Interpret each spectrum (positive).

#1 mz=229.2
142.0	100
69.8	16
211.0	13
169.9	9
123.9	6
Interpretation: Ion formula probably C11H21N2O3+. The call may need more than this one scan. It comes off at 1355 s. Collision energy 35.

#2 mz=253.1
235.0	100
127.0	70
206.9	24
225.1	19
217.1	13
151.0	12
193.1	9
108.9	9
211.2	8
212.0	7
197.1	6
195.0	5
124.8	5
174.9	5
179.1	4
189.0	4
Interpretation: Ion formula probably C12H13O6+. The call may need more than this one scan. It comes off at 329 s. Collision energy 35.

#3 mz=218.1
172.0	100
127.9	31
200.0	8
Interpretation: Ion formula probably C9H16NO5+. The call may need more than this one scan. It comes off at 823 s. Collision energy 35.

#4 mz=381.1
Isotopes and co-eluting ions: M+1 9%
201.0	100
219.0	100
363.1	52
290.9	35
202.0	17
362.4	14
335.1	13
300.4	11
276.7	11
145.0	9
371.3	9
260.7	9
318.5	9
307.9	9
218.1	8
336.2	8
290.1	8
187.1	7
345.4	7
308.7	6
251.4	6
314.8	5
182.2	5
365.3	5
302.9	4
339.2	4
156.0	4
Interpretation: Ion formula probably C15H18NaO10+. The call may need more than this one scan. It comes off at 1182 s. Collision energy 35.

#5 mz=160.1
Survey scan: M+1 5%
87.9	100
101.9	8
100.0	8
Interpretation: Ion formula probably C7H14NO3+. The call may need more than this one scan. It comes off at 763 s. Collision energy 35.

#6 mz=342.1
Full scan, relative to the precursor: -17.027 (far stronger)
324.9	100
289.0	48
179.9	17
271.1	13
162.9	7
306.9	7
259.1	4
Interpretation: Ion formula probably C12H24NO10+. The call may need more than this one scan. It comes off at 760 s. Collision energy 35.

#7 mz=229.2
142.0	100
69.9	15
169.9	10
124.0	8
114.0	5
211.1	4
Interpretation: Ion formula probably C11H21N2O3+. The call may need more than this one scan. It comes off at 886 s. Collision energy 35.

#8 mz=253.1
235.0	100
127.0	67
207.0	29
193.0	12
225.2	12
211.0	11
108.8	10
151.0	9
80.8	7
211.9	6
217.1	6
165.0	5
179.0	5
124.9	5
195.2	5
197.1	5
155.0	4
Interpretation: Ion formula probably C12H13O6+. The call may need more than this one scan. It comes off at 482 s. Collision energy 35.

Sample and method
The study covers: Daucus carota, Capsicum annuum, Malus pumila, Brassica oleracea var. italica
MS platform: LTQ-FT (Thermo Fisher Scientific)
Sample metadata: organism: Citrus sinensis; isolate: KDRI2022_SE62_KP011; tissue: peeled fruit
Study: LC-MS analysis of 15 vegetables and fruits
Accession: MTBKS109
